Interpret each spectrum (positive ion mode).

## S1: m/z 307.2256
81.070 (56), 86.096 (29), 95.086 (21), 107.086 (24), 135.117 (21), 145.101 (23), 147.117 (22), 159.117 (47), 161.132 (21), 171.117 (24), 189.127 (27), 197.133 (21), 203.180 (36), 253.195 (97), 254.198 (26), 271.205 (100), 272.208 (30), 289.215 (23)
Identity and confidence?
Mass differences fit H2O to 289.215, 2 H2O to 271.205, 3 H2O to 253.195. By mass alone: 161.132 C12H17+, 159.117 C12H15+, 147.117 C11H15+, 145.101 C11H13+, 135.117 C10H15+, 107.086 C8H11+, 95.086 C7H11+, 86.096 C5H12N+, 81.070 C6H9+. Often a marker: 86.096 (leucine or isoleucine immonium); isomers are possible. Eluted at 2.5 min.

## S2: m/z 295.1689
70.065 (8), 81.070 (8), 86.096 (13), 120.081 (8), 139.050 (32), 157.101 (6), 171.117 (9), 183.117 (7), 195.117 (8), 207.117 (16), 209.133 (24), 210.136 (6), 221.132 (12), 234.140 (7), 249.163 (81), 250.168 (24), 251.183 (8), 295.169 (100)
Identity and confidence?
Mass differences fit CH2O2 to 249.163. By mass alone: 171.117 C13H15+, 157.101 C12H13+, 120.081 C8H10N+, 86.096 C5H12N+, 81.070 C6H9+, 70.065 C4H8N+. Often a marker: 86.096 (leucine or isoleucine immonium); isomers are possible. Tentative formulas, best first: C12H27N2O4S+ (81% of fragment height). Eluted at 2.5 min.

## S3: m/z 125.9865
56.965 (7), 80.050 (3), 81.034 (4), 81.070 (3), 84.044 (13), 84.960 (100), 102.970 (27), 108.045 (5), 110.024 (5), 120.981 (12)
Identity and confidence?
Probably not a sample metabolite as such: calcium adduct ion, CaC3H4NO2+. (p = 0.65). Eluted at 2.5 min.

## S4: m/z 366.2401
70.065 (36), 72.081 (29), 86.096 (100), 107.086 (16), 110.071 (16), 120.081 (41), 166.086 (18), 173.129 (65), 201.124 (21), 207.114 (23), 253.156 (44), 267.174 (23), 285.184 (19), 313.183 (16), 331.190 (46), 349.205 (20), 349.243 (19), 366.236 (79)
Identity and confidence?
By mass alone: 120.081 C8H10N+, 107.086 C8H11+, 86.096 C5H12N+, 72.081 C4H10N+, 70.065 C4H8N+. Often a marker: 120.081 (phenylalanine immonium), 86.096 (leucine or isoleucine immonium), 70.065 (proline immonium); isomers are possible. Eluted at 2.5 min.

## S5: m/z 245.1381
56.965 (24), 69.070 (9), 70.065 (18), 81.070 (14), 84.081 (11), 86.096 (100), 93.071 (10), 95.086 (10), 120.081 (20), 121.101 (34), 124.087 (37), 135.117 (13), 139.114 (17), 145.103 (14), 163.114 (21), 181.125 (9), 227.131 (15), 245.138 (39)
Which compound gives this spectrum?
By mass alone: 135.117 C10H15+, 121.101 C9H13+, 120.081 C8H10N+, 95.086 C7H11+, 93.071 C7H9+, 86.096 C5H12N+, 84.081 C5H10N+, 81.070 C6H9+, 70.065 C4H8N+, 69.070 C5H9+. Often a marker: 120.081 (phenylalanine immonium), 86.096 (leucine or isoleucine immonium), 70.065 (proline immonium); isomers are possible. Tentative formulas, best first: C13H17N4O+ (68% of fragment height). Eluted at 2.5 min.

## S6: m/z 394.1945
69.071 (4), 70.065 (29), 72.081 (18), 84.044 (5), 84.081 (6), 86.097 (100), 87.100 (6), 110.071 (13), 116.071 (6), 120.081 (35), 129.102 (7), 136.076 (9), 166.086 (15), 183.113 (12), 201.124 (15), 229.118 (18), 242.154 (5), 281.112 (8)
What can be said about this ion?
Likely formula C19H27N3O6 ([M+H]+, ion C19H28N3O6+). (p = 0.99). Eluted at 2.5 min.
Candidates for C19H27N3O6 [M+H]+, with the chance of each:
  20% Ile-Asp-Phe, CCC(C)C(N)C(=O)NC(CC(=O)O)C(=O)NC(Cc1ccccc1)C(=O)O
  11% Leu-Asp-Phe, CC(C)CC(N)C(=O)NC(CC(=O)O)C(=O)NC(Cc1ccccc1)C(=O)O
  69% none of these
Peaks:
  m/z 281.112 C13H17N2O5+
  m/z 242.154 C16H20NO+
  m/z 229.118 C10H17N2O4+
  m/z 201.124 C9H17N2O3+
  m/z 183.113 C9H15N2O2+
  m/z 166.086 C9H12NO2+
  m/z 136.076 C8H10NO+
  m/z 129.102 C6H13N2O+
  m/z 120.081 C8H10N+
  m/z 116.071 C5H10NO2+
  m/z 110.071 C5H8N3+
  m/z 86.097 C5H12N+
  m/z 84.081 C5H10N+
  m/z 84.044 C4H6NO+
  m/z 72.081 C4H10N+
  m/z 70.065 C4H8N+
  m/z 69.071 C5H9+

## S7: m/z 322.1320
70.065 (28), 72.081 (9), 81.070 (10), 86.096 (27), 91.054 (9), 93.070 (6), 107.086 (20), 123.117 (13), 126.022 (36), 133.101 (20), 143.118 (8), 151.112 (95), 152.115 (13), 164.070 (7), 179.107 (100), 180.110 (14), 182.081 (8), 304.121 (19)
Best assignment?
Tentative composition C13H24NO6S+. (p = 0.73). Eluted at 2.5 min.
Peaks:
  m/z 304.121 C13H22NO5S+ (loss of H2O)
  m/z 182.081 C9H12NO3+
  m/z 179.107 C11H15O2+
  m/z 164.070 C9H10NO2+
  m/z 151.112 C10H15O+
  m/z 133.101 C10H13+
  m/z 126.022 C2H8NO3S+
  m/z 123.117 C9H15+
  m/z 107.086 C8H11+
  m/z 93.070 C7H9+
  m/z 91.054 C7H7+
  m/z 86.096 C5H12N+
  m/z 81.070 C6H9+
  m/z 72.081 C4H10N+
  m/z 70.065 C4H8N+

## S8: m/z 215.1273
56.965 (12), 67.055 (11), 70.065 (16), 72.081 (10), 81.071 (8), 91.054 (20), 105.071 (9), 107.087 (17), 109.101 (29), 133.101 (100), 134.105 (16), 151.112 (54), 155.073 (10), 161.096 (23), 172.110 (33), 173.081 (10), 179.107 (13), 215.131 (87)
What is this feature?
Mass differences fit 2 H2O to 179.107, 3 H2O to 161.096, CH2O2 + H2O to 151.112. By mass alone: 109.101 C8H13+, 107.087 C8H11+, 81.071 C6H9+, 72.081 C4H10N+, 70.065 C4H8N+, 67.055 C5H7+. Often a marker: 70.065 (proline immonium); isomers are possible. Eluted at 2.5 min.

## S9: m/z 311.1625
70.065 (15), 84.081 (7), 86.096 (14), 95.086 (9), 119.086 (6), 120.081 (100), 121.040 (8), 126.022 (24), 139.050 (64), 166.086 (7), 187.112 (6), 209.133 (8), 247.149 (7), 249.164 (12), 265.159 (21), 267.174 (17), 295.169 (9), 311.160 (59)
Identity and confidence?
Mass differences fit CO2 to 267.174, CH2O2 to 265.159. By mass alone: 120.081 C8H10N+, 119.086 C9H11+, 95.086 C7H11+, 86.096 C5H12N+, 84.081 C5H10N+, 70.065 C4H8N+. Often a marker: 120.081 (phenylalanine immonium); isomers are possible. Eluted at 2.5 min.

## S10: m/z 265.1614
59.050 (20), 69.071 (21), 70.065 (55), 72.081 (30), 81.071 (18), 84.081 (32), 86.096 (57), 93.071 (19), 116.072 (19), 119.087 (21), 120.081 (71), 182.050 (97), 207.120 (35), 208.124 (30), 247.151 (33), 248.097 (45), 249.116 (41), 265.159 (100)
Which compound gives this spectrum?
Mass differences fit H2O to 247.151. By mass alone: 116.072 C5H10NO2+, 93.071 C7H9+, 81.071 C6H9+, 69.071 C5H9+, 59.050 C3H7O+. Eluted at 2.5 min.

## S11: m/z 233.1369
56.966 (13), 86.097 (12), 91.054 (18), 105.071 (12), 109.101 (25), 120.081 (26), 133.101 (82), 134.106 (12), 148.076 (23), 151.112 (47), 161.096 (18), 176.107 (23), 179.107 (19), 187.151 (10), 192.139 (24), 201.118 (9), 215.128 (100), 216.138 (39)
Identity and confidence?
Mass differences fit H2O to 215.128. By mass alone: 133.101 C10H13+, 120.081 C8H10N+, 109.101 C8H13+, 105.071 C8H9+, 91.054 C7H7+, 86.097 C5H12N+. Often a marker: 120.081 (phenylalanine immonium), 91.054 (benzyl or tropylium); isomers are possible. Eluted at 2.5 min.

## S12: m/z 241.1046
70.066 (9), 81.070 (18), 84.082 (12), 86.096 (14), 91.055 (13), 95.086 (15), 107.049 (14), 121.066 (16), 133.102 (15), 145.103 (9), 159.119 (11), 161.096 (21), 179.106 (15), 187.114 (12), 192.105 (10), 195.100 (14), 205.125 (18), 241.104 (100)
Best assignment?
Mass differences fit CH2O2 to 195.100. By mass alone: 95.086 C7H11+, 91.055 C7H7+, 86.096 C5H12N+, 81.070 C6H9+. Often a marker: 91.055 (benzyl or tropylium), 86.096 (leucine or isoleucine immonium); isomers are possible. Eluted at 2.5 min.

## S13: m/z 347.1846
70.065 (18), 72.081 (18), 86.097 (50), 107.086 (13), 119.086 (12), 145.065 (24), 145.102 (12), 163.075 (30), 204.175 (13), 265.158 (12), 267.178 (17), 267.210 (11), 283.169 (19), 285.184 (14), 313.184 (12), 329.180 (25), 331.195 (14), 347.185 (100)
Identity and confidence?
Mass differences fit CH2O2 + H2O to 283.169. By mass alone: 145.102 C11H13+, 119.086 C9H11+, 107.086 C8H11+, 86.097 C5H12N+, 72.081 C4H10N+, 70.065 C4H8N+. Often a marker: 86.097 (leucine or isoleucine immonium), 70.065 (proline immonium); isomers are possible. Eluted at 2.6 min.

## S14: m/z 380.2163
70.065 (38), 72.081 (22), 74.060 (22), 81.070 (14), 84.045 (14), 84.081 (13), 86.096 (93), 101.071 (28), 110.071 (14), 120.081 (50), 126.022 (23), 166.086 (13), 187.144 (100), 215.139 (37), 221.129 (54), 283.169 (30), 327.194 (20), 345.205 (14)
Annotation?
[M+H]+ of C19H29N3O5; a weak lead is Thr-Ile-Phe, CCC(C)C(NC(=O)C(N)C(C)O)C(=O)NC(Cc1ccccc1)C(=O)O or something close to it. (p = 0.51). Eluted at 2.6 min.
Peaks:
  m/z 345.205 C19H27N3O3+•
  m/z 283.169 C17H21N3O+•
  m/z 221.129 C12H17N2O2+
  m/z 215.139 C10H19N2O3+
  m/z 187.144 C9H19N2O2+
  m/z 166.086 C9H12NO2+
  m/z 120.081 C8H10N+
  m/z 110.071 C5H8N3+
  m/z 101.071 C4H9N2O+
  m/z 86.096 C5H12N+
  m/z 84.081 C5H10N+
  m/z 84.045 C4H6NO+
  m/z 81.070 C6H9+
  m/z 74.060 C3H8NO+
  m/z 72.081 C4H10N+
  m/z 70.065 C4H8N+

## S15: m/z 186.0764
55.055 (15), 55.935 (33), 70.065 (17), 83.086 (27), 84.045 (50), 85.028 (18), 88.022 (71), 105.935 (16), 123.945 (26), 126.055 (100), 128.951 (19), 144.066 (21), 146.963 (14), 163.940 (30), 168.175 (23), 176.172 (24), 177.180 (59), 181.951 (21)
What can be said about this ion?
Tentative composition C8H12NO4+. Some main peaks are unassigned, so the spectrum may be mixed. Eluted at 2.6 min.

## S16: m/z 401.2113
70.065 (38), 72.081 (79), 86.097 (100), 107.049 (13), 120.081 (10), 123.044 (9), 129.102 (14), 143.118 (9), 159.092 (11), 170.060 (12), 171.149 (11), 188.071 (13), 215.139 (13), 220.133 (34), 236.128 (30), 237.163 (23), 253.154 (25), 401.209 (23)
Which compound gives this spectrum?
By mass alone: 159.092 C10H11N2+, 120.081 C8H10N+, 86.097 C5H12N+, 72.081 C4H10N+, 70.065 C4H8N+. Often a marker: 86.097 (leucine or isoleucine immonium), 70.065 (proline immonium); isomers are possible. Tentative formulas, best first: C19H33N2O5S+ (100% of fragment height). Eluted at 2.6 min.

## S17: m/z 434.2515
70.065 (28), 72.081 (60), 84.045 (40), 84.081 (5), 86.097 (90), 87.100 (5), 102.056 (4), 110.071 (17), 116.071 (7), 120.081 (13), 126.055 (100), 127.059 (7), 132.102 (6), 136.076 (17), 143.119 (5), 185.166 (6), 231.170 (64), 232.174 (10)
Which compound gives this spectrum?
Likely formula C19H35N3O8 ([M+H]+, ion C19H36N3O8+). (p = 0.87). Eluted at 2.6 min.
Peaks:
  m/z 231.170 C11H23N2O3+
  m/z 185.166 C10H21N2O+
  m/z 143.119 C7H15N2O+
  m/z 136.076 C8H10NO+
  m/z 132.102 C6H14NO2+
  m/z 126.055 C6H8NO2+
  m/z 120.081 C8H10N+
  m/z 116.071 C5H10NO2+
  m/z 110.071 C5H8N3+
  m/z 102.056 C4H8NO2+
  m/z 86.097 C5H12N+
  m/z 84.081 C5H10N+
  m/z 84.045 C4H6NO+
  m/z 72.081 C4H10N+
  m/z 70.065 C4H8N+

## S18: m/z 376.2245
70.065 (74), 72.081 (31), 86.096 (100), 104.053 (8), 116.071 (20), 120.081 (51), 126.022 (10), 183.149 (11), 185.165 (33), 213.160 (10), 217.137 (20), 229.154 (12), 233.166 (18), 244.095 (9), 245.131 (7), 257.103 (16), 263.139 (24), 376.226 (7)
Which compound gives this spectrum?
Likely formula C20H29N3O4 ([M+H]+, ion C20H30N3O4+). (p = 0.71). Eluted at 2.6 min.
Peaks:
  m/z 376.226 C20H30N3O4+ precursor
  m/z 263.139 C14H19N2O3+
  m/z 257.103 C15H15NO3+•
  m/z 245.131 C19H17+
  m/z 244.095 C14H14NO3+
  m/z 233.166 C14H21N2O+
  m/z 229.154 C11H21N2O3+
  m/z 213.160 C11H21N2O2+
  m/z 185.165 C10H21N2O+
  m/z 183.149 C10H19N2O+
  m/z 120.081 C8H10N+
  m/z 116.071 C5H10NO2+
  m/z 86.096 C5H12N+
  m/z 72.081 C4H10N+
  m/z 70.065 C4H8N+

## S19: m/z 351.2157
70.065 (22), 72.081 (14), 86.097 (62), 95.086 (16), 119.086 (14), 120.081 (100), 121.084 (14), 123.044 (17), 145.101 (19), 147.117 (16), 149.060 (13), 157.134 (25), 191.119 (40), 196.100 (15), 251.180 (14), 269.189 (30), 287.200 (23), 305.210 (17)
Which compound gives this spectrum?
Mass differences fit CH2O2 to 305.210, CH2O2 + H2O to 287.200. By mass alone: 147.117 C11H15+, 145.101 C11H13+, 120.081 C8H10N+, 119.086 C9H11+, 95.086 C7H11+, 86.097 C5H12N+, 72.081 C4H10N+, 70.065 C4H8N+. Often a marker: 120.081 (phenylalanine immonium), 86.097 (leucine or isoleucine immonium), 70.065 (proline immonium); isomers are possible. Eluted at 2.6 min.

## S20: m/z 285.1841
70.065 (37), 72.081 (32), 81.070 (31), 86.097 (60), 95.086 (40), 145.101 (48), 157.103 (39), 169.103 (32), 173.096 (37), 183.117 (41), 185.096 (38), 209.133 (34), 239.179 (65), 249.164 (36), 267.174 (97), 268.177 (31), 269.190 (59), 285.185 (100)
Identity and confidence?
Mass differences fit H2O to 267.174, 2 H2O to 249.164, CH2O2 to 239.179. By mass alone: 145.101 C11H13+, 95.086 C7H11+, 86.097 C5H12N+, 81.070 C6H9+, 72.081 C4H10N+, 70.065 C4H8N+. Often a marker: 86.097 (leucine or isoleucine immonium), 70.065 (proline immonium); isomers are possible. Eluted at 2.6 min.

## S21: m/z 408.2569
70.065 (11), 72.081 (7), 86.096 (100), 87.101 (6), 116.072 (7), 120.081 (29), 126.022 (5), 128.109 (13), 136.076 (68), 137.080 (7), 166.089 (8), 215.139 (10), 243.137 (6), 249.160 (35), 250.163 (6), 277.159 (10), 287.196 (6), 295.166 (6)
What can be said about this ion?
By mass alone: 120.081 C8H10N+, 86.096 C5H12N+, 72.081 C4H10N+, 70.065 C4H8N+. Often a marker: 120.081 (phenylalanine immonium), 86.096 (leucine or isoleucine immonium); isomers are possible. Eluted at 2.6 min.

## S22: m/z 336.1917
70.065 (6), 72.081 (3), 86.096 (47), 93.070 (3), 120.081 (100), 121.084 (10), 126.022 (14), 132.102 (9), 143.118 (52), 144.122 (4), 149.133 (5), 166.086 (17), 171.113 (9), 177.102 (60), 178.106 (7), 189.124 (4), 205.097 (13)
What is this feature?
[M+H]+ of C17H25N3O4; a weak lead is Gly-Leu-Phe, CC(C)CC(NC(=O)CN)C(=O)NC(Cc1ccccc1)C(=O)O or something close to it. (p = 0.52). Eluted at 2.6 min.
Candidates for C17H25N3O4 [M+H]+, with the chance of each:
  29% Gly-Leu-Phe, CC(C)CC(NC(=O)CN)C(=O)NC(Cc1ccccc1)C(=O)O
  5% Gly-Phe-Leu, CC(C)CC(NC(=O)C(Cc1ccccc1)NC(=O)CN)C(=O)O
  5% Gly-Phe-Ile, CCC(C)C(NC(=O)C(Cc1ccccc1)NC(=O)CN)C(=O)O
  5% Gly-Ile-Phe, CCC(C)C(NC(=O)CN)C(=O)NC(Cc1ccccc1)C(=O)O
  56% none of these
Peaks:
  m/z 205.097 C11H13N2O2+
  m/z 177.102 C10H13N2O+
  m/z 171.113 C8H15N2O2+
  m/z 166.086 C9H12NO2+
  m/z 149.133 C11H17+
  m/z 143.118 C7H15N2O+
  m/z 132.102 C6H14NO2+
  m/z 120.081 C8H10N+
  m/z 86.096 C5H12N+
  m/z 70.065 C4H8N+

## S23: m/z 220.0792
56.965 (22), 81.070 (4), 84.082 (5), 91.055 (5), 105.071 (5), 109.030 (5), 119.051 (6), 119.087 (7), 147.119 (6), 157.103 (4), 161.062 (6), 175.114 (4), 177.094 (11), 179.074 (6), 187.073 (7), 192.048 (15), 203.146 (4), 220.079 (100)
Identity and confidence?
Mass differences fit C2H4 to 192.048. By mass alone: 105.071 C8H9+, 91.055 C7H7+, 81.070 C6H9+. Often a marker: 91.055 (benzyl or tropylium); isomers are possible. Eluted at 2.6 min.

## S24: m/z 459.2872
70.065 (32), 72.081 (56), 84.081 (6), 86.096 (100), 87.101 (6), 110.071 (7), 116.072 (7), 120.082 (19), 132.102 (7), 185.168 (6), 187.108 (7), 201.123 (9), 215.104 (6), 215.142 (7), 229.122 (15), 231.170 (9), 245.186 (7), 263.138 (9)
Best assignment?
By mass alone: 86.096 C5H12N+, 84.081 C5H10N+, 72.081 C4H10N+, 70.065 C4H8N+. Often a marker: 86.096 (leucine or isoleucine immonium), 70.065 (proline immonium); isomers are possible. Eluted at 2.6 min.

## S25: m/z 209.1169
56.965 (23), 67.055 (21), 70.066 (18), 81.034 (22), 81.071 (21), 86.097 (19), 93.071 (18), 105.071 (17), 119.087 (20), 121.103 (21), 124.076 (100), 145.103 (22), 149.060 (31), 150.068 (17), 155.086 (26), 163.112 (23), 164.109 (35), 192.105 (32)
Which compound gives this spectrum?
Mass differences fit CH2O2 to 163.112, 3 H2O to 155.086. By mass alone: 105.071 C8H9+, 93.071 C7H9+, 86.097 C5H12N+, 81.071 C6H9+, 81.034 C5H5O+, 70.066 C4H8N+, 67.055 C5H7+. Often a marker: 86.097 (leucine or isoleucine immonium), 70.066 (proline immonium); isomers are possible. Eluted at 2.6 min.

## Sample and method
Organism or sample type: Mus musculus
Acquired on: Q-Exactive
Preparation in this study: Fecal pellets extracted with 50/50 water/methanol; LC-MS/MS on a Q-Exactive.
Latitude and longitude as deposited: 32.84 N, 117.26 W
Treatment: intermittent hypoxia (IHH)
Time: collection 10
Setting: In chamber
Dose: 8 weeks
Genotype: LDLR knockout
Medium: high-fat diet
Cage: 2
Material: feces
Extract: 50/50 water/methanol
Title: Mouse Fecal Metabolites
Tags: Mouse, Fecal, Feces
